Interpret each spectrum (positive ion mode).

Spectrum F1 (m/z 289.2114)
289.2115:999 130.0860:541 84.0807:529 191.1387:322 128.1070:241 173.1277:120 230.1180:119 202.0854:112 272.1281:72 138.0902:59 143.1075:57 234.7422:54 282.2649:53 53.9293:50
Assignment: C14H29N2O4+; most likely C14H28N2O4 as [M+H]+. No structure assigned. Likely class: Carboxylic acids and derivatives. Estimated probability 0.76. It comes off at 1.9 min.
Peak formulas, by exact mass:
289.2115 = C14H29N2O4+ (precursor)
191.1387 = C8H19N2O3+ (C6H10O lost)
173.1277 = C8H17N2O2+
143.1075 = C8H15O2+
130.0860 = C6H12NO2+
128.1070 = C7H14NO+
84.0807 = C5H10N+

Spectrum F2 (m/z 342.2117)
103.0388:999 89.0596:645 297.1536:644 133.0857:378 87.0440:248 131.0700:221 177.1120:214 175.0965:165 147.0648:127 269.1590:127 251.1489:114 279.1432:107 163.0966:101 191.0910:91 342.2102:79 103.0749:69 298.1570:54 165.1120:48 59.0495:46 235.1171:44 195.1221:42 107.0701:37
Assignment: Tentatively CCOC(=O)COCCOCCOCCOCCOCCO or a related isomer (C14H28O8, [M+NH4]+). Estimated probability 0.51. It comes off at 1.9 min.
Peak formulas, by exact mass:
342.2102 = C14H32NO8+ (precursor)
297.1536 = C12H25O8+ (C2H7N lost)
279.1432 = C12H23O7+ (C2H9NO lost)
269.1590 = C11H25O7+ (C3H7NO lost)
251.1489 = C11H23O6+ (C3H9NO2 lost)
195.1221 = C8H19O5+
177.1120 = C8H17O4+
175.0965 = C8H15O4+
165.1120 = C7H17O4+
163.0966 = C7H15O4+
147.0648 = C6H11O4+
131.0700 = C6H11O3+
103.0749 = C5H11O2+
103.0388 = C4H7O3+
89.0596 = C4H9O2+
87.0440 = C4H7O2+
59.0495 = C3H7O+
Chance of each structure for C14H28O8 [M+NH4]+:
0.42 CCOC(=O)COCCOCCOCCOCCOCCO
0.58 other

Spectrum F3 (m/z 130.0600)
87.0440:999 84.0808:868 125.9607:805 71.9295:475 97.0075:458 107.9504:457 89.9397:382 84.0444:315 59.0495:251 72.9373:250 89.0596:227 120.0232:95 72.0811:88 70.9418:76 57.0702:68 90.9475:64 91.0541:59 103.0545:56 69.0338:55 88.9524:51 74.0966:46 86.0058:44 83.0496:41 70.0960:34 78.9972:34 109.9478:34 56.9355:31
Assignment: Fragments with one fitting formula: 87.0440 C4H7O2+, 84.0444 C4H6NO+, 59.0495 C3H7O+. It comes off at 1.9 min.

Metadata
Sample origin: Homo sapiens
MS platform: Q Exactive
Extract: ethanol-water (9:1)
Method: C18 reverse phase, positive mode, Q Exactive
Treatment: baseline (normal sleep)
Material: stool
Time: visit 1
Study: ONR Primary - Stool
